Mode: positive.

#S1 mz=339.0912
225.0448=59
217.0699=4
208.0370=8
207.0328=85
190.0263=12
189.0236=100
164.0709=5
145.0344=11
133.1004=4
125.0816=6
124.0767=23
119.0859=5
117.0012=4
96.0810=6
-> Reads as siloxane background ion. Estimated probability 0.95. Eluted at 4.1 min.

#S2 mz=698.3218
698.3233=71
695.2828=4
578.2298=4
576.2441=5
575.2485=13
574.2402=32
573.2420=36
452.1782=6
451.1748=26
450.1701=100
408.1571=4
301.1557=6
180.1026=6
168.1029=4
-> Ion formula probably C32H53NNaO12S+. A better scan would help confirm this. Estimated probability 0.54. Eluted at 4.1 min.
Peak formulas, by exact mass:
180.1026 C10H14NO2+
450.1701 C21H31NaO7S+•
698.3233 precursor

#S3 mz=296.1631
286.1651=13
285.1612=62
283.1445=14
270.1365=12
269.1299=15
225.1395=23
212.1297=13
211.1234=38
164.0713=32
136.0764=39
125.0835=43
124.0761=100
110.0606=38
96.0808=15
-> Low-mass fragments fit 136.0764 C8H10NO+, 124.0761 C7H10NO+, 110.0606 C6H8NO+, 96.0808 C6H10N+. Commonly read as 136.0764 (tyrosine immonium), though other structures fit. Eluted at 4.2 min.

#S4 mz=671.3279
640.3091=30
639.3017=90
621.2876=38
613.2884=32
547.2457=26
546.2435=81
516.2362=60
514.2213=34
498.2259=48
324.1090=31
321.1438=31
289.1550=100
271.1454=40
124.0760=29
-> Losses from the precursor: CH4O to 639.3017. Low-mass fragments fit 124.0760 C7H10NO+. Eluted at 4.3 min.

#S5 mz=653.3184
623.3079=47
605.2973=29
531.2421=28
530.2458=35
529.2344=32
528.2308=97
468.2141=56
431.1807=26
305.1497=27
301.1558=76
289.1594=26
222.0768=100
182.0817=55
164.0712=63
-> Losses from the precursor: CH2O to 623.3079. Eluted at 4.4 min.

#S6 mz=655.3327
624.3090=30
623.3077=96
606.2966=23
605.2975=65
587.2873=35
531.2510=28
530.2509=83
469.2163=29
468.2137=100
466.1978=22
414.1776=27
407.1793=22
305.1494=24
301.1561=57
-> Losses from the precursor: CH4O to 623.3077. Eluted at 4.5 min.

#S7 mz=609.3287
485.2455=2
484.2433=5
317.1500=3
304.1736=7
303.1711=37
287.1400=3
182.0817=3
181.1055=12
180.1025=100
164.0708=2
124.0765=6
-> Likely formula C33H44N4O7 ([M+H]+, ion C33H45N4O7+). Estimated probability 0.87. Eluted at 4.6 min.
Candidates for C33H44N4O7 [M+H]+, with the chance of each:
CCC1=C(C)C(Cc2[nH]c(Cc3[nH]c(CC4NC(=O)C(C)=C4CCO)c(C)c3CCC(=O)O)c(CCC(=O)O)c2C)NC1=O: 0.30
CC=C1C(=O)NC(Cc2[nH]c(Cc3[nH]c(=CC4NC(=O)C(C)C4CC)c(=CO)c3CCC(=O)O)c(CCC(=O)O)c2C)C1C: 0.04
CCC1C(=O)NC(Cc2[nH]c(Cc3[nH]c(C=C4NC(=O)C(C)C4CC)c(C)c3CCC(=O)O)c(CCC(=O)O)c2C)C1=CO: 0.04
not listed: 0.62
Peak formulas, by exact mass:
124.0765 C7H10NO+
180.1025 C10H14NO2+
303.1711 C17H23N2O3+

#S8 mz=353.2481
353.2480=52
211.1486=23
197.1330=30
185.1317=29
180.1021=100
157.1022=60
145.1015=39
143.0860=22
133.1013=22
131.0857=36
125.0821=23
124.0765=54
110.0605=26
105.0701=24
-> Likely formula C24H36O4 ([M+H-2H2O]+, ion C24H33O2+). A better scan would help confirm this. Estimated probability 0.84. Eluted at 4.6 min.
Peak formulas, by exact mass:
105.0701 C8H9+
131.0857 C10H11+
133.1013 C10H13+
143.0860 C11H11+
145.1015 C11H13+
157.1022 C12H13+
197.1330 C15H17+
211.1486 C16H19+
353.2480 precursor

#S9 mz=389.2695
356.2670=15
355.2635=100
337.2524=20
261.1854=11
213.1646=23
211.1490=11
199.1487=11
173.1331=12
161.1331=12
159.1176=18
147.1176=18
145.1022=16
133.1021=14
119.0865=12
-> The ion is C24H37O4+. Class: Steroids and steroid derivatives. Estimated probability 1.00. Eluted at 4.7 min.
Peak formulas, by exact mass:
119.0865 C9H11+
133.1021 C10H13+
145.1022 C11H13+
147.1176 C11H15+
159.1176 C12H15+
161.1331 C12H17+
173.1331 C13H17+
199.1487 C15H19+
211.1490 C16H19+
213.1646 C16H21+
261.1854 C17H25O2+

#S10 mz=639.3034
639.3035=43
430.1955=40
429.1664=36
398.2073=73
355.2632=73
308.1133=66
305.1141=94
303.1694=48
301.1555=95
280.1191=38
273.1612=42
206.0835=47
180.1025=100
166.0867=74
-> Ranked ion formulas (unconfirmed): C33H43N4O9+, score 0.45. Eluted at 4.7 min.

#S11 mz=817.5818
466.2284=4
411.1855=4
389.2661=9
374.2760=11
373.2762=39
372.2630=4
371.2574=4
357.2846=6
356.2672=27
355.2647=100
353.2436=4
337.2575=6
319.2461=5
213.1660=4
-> The ion is C48H81O10+. A better scan would help confirm this. Estimated probability 0.98. Eluted at 4.7 min.
Candidates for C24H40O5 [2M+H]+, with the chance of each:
Muricholic acid, CC(CCC(=O)O)C1CCC2C3C(O)C(O)C4CC(O)CCC4(C)C3CCC12C: 0.30
CC(CCC(=O)O)C1CCC2C3C(O)CC4CC(O)CCC4(C)C3C(O)CC12C: 0.07
not listed: 0.63
Peak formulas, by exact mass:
355.2647 C24H35O2+
373.2762 C24H37O3+

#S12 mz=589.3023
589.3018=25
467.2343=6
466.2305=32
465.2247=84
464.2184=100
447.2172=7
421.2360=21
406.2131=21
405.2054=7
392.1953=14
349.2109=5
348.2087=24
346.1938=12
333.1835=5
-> Likely formula C33H40N4O6 ([M+H]+, ion C33H41N4O6+). Estimated probability 0.87. Eluted at 4.7 min.
Candidates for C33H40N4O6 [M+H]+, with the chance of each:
CC=C1C(=CC2=NC(=Cc3[nH]c(CC4NC(=O)C(CC)=C4C)c(C)c3CCC(=O)O)C(CCC(=O)O)=C2C)NC(=O)C1C (in silico): 0.13
not listed: 0.87
Peak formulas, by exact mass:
333.1835 C18H25N2O4+
348.2087 C22H26N3O+
392.1953 C20H28N2O6+•
406.2131 C24H28N3O3+
421.2360 C22H33N2O6+
447.2172 C28H31O5+
464.2184 C26H30N3O5+
589.3018 precursor

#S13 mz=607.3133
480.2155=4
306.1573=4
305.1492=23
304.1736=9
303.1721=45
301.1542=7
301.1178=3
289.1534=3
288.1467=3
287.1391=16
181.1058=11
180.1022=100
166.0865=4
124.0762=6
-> Ion formula probably C33H43N4O7+. Estimated probability 0.82. Eluted at 4.7 min.
Peak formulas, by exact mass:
124.0762 C7H10NO+
166.0865 C9H12NO2+
180.1022 C10H14NO2+
287.1391 C16H19N2O3+
303.1721 C17H23N2O3+
305.1492 C16H21N2O4+
480.2155 C26H30N3O6+

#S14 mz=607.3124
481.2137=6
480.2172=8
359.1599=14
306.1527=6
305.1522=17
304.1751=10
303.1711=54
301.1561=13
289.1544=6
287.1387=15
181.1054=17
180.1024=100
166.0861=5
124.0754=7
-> Ion formula probably C33H43N4O7+. Estimated probability 0.82. Eluted at 4.7 min.
Peak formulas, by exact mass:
124.0754 C7H10NO+
166.0861 C9H12NO2+
180.1024 C10H14NO2+
287.1387 C16H19N2O3+
289.1544 C16H21N2O3+
301.1561 C17H21N2O3+
303.1711 C17H23N2O3+
305.1522 C19H19N3O+•
359.1599 C19H23N2O5+
480.2172 C31H30NO4+
481.2137 C30H29N2O4+

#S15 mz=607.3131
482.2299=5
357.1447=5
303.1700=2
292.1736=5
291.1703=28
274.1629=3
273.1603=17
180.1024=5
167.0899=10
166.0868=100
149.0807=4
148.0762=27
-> Likely formula C33H42N4O7 ([M+H]+, ion C33H43N4O7+). Class: Tetrapyrroles and derivatives. Estimated probability 0.73. Eluted at 4.8 min.
Peak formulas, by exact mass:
148.0762 C9H10NO+
166.0868 C9H12NO2+
180.1024 C10H14NO2+
273.1603 C16H21N2O2+
291.1703 C16H23N2O3+
357.1447 C19H21N2O5+
482.2299 C26H32N3O6+

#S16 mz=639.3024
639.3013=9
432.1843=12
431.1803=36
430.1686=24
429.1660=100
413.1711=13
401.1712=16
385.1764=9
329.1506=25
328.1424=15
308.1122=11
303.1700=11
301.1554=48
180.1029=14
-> Ion formula probably C33H43N4O9+. Estimated probability 0.65. Eluted at 4.8 min.
Peak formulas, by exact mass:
180.1029 C10H14NO2+
301.1554 C17H21N2O3+
303.1700 C17H23N2O3+
328.1424 C18H20N2O4+•
329.1506 C18H21N2O4+
385.1764 C21H25N2O5+
401.1712 C21H25N2O6+
413.1711 C22H25N2O6+
429.1660 C22H25N2O7+
431.1803 C17H27N4O9+
639.3013 precursor

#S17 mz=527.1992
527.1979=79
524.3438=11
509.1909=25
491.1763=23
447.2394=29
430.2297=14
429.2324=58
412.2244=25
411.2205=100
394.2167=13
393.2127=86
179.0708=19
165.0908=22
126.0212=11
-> Losses from the precursor: H2O to 509.1909. Eluted at 4.8 min.

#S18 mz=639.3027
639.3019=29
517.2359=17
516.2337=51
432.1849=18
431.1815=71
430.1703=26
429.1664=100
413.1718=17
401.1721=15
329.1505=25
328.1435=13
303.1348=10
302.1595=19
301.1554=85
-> Ranked ion formulas (unconfirmed): C33H43N4O9+, score 0.18. Eluted at 4.9 min.

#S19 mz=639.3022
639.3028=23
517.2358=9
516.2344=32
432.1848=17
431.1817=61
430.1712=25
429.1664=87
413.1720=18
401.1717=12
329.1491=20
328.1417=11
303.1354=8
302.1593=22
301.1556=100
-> Ranked ion formulas (unconfirmed): C33H43N4O9+, score 0.14. Eluted at 5.0 min.

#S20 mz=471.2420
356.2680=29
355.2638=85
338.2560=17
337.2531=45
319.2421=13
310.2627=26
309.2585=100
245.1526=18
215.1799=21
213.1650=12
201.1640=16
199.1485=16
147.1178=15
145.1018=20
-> Likely formula C24H38O7S ([M+H]+, ion C24H39O7S+). Eluted at 5.0 min.

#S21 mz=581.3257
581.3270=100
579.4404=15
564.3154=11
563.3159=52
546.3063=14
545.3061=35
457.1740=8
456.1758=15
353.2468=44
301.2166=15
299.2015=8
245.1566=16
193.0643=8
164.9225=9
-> Losses from the precursor: H2O to 563.3159, 2 H2O to 545.3061. Eluted at 5.0 min.

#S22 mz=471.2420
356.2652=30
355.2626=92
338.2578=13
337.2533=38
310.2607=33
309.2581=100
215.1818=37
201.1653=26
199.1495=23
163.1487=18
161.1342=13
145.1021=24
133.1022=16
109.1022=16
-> Likely formula C24H38O7S ([M+H]+, ion C24H39O7S+). Eluted at 5.0 min.

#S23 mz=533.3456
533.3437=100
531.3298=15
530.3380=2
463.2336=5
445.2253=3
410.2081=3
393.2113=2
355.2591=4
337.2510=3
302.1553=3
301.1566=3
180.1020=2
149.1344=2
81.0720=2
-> Ion formula probably C29H50NaO7+. Eluted at 5.0 min.

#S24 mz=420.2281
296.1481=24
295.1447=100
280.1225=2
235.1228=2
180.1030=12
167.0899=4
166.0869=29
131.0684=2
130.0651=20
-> Ion formula probably C25H30N3O3+. Estimated probability 0.61. Eluted at 5.1 min.
Peak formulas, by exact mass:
130.0651 C9H8N+
166.0869 C9H12NO2+
180.1030 C10H14NO2+
295.1447 C18H19N2O2+

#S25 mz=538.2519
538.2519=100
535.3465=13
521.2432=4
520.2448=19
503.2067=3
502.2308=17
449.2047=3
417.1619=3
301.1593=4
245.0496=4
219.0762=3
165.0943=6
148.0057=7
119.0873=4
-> Ion formula probably C30H34F2N3O4+. A better scan would help confirm this. Estimated probability 0.88. Eluted at 5.1 min.
Candidates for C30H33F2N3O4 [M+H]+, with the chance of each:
CC(C)(O)c1ccc(CN2CCC(c3ccc4ncc(C5CCC(=O)NC5=O)cc4c3F)C(C)(O)C2)cc1F: 0.26
Cc1cccc(C(F)F)c1Oc1ccc(C(C)(C)O)cc1-c1cn(C)c(=O)c2[nH]c(C(=O)NC(C)(C)C)cc12: 0.06
Cc1cc(F)cc(C)c1Oc1ccc(C(C)(O)CF)cc1-c1cn(C)c(=O)c2[nH]c(C(=O)NC(C)(C)C)cc12: 0.03
not listed: 0.65
Peak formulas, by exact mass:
119.0873 C6H12FO+
219.0762 C11H11N2O3+
301.1593 C22H21O+
502.2308 C30H30F2N3O2+
520.2448 C30H32F2N3O3+
538.2519 precursor

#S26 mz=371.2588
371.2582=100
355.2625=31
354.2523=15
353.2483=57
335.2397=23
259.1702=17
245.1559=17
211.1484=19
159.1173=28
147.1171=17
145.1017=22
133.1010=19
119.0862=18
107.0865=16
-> Likely formula C24H38O5 ([M+H-2H2O]+, ion C24H35O3+). Class: Steroids and steroid derivatives. Estimated probability 0.82. Eluted at 5.3 min.
Candidates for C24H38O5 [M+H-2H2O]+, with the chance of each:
3beta,7alpha,12alpha-Trihydroxychol-5-en-24-oic Acid, CC(CCC(=O)O)C1CCC2C3C(O)C=C4CC(O)CCC4(C)C3CC(O)C12C: 0.11
not listed: 0.89
Peak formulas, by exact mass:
107.0865 C8H11+
119.0862 C9H11+
133.1010 C10H13+
145.1017 C11H13+
147.1171 C11H15+
159.1173 C12H15+
211.1484 C16H19+
259.1702 C17H23O2+
353.2483 C24H33O2+
371.2582 precursor

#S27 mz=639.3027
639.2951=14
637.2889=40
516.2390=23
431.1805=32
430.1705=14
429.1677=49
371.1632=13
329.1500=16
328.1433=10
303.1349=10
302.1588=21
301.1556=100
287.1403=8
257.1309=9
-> Ranked ion formulas (unconfirmed): C33H43N4O9+, score 0.18. Eluted at 5.4 min.

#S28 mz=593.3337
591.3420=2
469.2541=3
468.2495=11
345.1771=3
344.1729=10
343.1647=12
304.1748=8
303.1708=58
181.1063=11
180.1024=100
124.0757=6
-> Tentatively Urobilinogen, CCC1=C(C)C(Cc2[nH]c(Cc3[nH]c(CC4NC(=O)C(C)=C4CC)c(C)c3CCC(=O)O)c(CCC(=O)O)c2C)NC1=O (C33H44N4O6, [M+H]+). Class: Tetrapyrroles and derivatives. Estimated probability 0.69. Eluted at 5.4 min.
Candidates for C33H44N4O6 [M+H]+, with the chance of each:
Urobilinogen, CCC1=C(C)C(Cc2[nH]c(Cc3[nH]c(CC4NC(=O)C(C)=C4CC)c(C)c3CCC(=O)O)c(CCC(=O)O)c2C)NC1=O: 0.69
CCC1=C(C)C(Cc2[nH]c(Cc3[nH]c(CC4NC(=O)C(CC)=C4C)c(C)c3CCC(=O)O)c(CCC(=O)O)c2C)NC1=O: 0.06
not listed: 0.25
Peak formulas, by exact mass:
124.0757 C7H10NO+
180.1024 C10H14NO2+
303.1708 C17H23N2O3+
344.1729 C19H24N2O4+•
468.2495 C26H34N3O5+

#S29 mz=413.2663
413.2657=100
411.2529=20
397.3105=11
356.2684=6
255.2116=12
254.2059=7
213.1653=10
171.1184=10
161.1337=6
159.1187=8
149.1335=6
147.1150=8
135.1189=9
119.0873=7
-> Likely formula C24H38O4 ([M+Na]+, ion C24H38NaO4+). Eluted at 5.5 min.

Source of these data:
Species: Acinonyx jubatus
Acquired on: maXis
Run details: health: healthy; material: feces
Project: SEED - Cheetah diet / liver necrosis study
